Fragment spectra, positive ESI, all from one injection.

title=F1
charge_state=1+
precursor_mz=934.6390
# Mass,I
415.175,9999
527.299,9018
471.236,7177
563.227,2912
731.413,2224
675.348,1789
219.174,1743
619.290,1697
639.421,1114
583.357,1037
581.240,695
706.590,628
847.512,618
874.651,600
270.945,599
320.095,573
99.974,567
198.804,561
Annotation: [M+NH4]+ of C56H84O10; best candidate, uncertain: CC(C)(C)c1cc(CCC(=O)OCC(CO)(COC(=O)CCc2cc(C(C)(C)C)c(O)c(C(C)(C)C)c2)COC(=O)CCc2cc(C(C)(C)C)c(O)c(C(C)(C)C)c2)cc(C(C)(C)C)c1O. (p = 0.69). Retention 43.1 min.
Peak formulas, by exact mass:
m/z 219.174 C15H23O+
m/z 415.175 C23H27O7+
m/z 471.236 C27H35O7+
m/z 527.299 C31H43O7+
m/z 581.240 C32H37O10+
m/z 706.590 C50H76NO+
Possible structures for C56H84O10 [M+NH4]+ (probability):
CC(C)(C)c1cc(CCC(=O)OCC(CO)(COC(=O)CCc2cc(C(C)(C)C)c(O)c(C(C)(C)C)c2)COC(=O)CCc2cc(C(C)(C)C)c(O)c(C(C)(C)C)c2)cc(C(C)(C)C)c1O (0.69)
other (0.31)

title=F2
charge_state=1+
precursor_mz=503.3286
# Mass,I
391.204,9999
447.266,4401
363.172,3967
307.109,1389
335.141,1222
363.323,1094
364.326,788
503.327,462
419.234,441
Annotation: [M+H]+ of C30H47O4P; best candidate, uncertain: bis(2,4-ditert-butylphenyl) ethyl phosphate, CCOP(=O)(Oc1ccc(C(C)(C)C)cc1C(C)(C)C)Oc1ccc(C(C)(C)C)cc1C(C)(C)C. Likely class: Organic phosphoric acids and derivatives. (p = 0.64). Retention 43.2 min.
Peak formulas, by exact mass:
m/z 307.109 C16H20O4P+ (loss of C14H28)
m/z 335.141 C18H24O4P+ (loss of C12H24)
m/z 363.172 C20H28O4P+ (loss of C10H20)
m/z 391.204 C22H32O4P+ (loss of C8H16)
m/z 419.234 C24H36O4P+ (loss of C6H12)
m/z 447.266 C26H40O4P+ (loss of C4H8)
m/z 503.327 C30H48O4P+ (precursor)
Possible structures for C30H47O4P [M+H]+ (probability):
bis(2,4-ditert-butylphenyl) ethyl phosphate, CCOP(=O)(Oc1ccc(C(C)(C)C)cc1C(C)(C)C)Oc1ccc(C(C)(C)C)cc1C(C)(C)C (0.64)
other (0.36)

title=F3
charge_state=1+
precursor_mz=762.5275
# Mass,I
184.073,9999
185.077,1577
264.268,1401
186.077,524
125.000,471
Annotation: C40H77NO10P+; most likely C40H76NO10P as [M+H]+. No structure assigned. Likely class: Glycerophospholipids. (p = 0.96). Retention 43.3 min.
Peak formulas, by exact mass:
m/z 125.000 C2H6O4P+
m/z 184.073 C5H15NO4P+
m/z 264.268 C18H34N+

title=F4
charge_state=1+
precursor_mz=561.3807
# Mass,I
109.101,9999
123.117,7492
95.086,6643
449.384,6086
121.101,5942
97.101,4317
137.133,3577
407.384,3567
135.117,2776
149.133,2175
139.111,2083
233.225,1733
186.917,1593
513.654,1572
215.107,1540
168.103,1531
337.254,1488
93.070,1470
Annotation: Low-mass fragments fit 149.133 C11H17+, 137.133 C10H17+, 135.117 C10H15+, 123.117 C9H15+, 121.101 C9H13+, 109.101 C8H13+, 97.101 C7H13+, 95.086 C7H11+, 93.070 C7H9+. Retention 43.3 min.

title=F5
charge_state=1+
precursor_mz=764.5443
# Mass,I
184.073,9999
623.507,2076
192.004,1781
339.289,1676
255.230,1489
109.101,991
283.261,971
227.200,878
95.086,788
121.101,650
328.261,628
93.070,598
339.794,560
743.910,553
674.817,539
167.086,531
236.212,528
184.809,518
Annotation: Ion formula probably C40H79NO10P+. Likely class: Glycerophospholipids. (p = 0.61). Retention 43.4 min.
Peak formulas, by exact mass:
m/z 93.070 C7H9+
m/z 95.086 C7H11+
m/z 109.101 C8H13+
m/z 121.101 C9H13+
m/z 167.086 C13H11+
m/z 184.073 C5H15NO4P+
m/z 227.200 C14H27O2+
m/z 255.230 C16H31O2+
m/z 339.289 C21H39O3+

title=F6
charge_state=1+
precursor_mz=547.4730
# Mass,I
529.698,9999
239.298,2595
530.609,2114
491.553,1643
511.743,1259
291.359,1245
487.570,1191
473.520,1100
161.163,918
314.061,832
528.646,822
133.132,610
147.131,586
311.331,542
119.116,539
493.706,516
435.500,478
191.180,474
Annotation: The ion is C35H63O4+. A better scan would help confirm this. Retention 43.5 min.

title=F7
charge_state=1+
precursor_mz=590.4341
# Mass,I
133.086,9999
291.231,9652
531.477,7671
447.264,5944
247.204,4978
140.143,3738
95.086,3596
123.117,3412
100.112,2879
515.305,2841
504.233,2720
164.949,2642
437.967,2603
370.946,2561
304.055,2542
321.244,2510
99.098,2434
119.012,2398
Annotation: Low-mass fragments fit 140.143 C9H18N+, 123.117 C9H15+, 100.112 C6H14N+, 95.086 C7H11+. Retention 43.5 min.

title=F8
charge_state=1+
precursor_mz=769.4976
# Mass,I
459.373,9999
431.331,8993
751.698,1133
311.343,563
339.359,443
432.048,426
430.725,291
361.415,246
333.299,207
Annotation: C40H75NaO10P+; most likely C40H75O10P as [M+Na]+. No structure assigned. Likely class: Glycerophospholipids. Another ion of the same compound would help confirm this. (p = 0.76). Retention 43.6 min.
Peak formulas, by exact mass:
m/z 431.331 C24H48O4P+

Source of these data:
Source: Homo sapiens
Instrument: LTQ Orbitrap Velos
Study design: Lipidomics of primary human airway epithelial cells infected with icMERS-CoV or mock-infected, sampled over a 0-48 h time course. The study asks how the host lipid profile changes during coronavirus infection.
Sample metadata: time: 12 h; treatment: mock infection; material: primary human airway epithelial cells; method: lipidomics LC-MS/MS positive mode, HSS T3 column, LTQ Orbitrap Velos
Dataset: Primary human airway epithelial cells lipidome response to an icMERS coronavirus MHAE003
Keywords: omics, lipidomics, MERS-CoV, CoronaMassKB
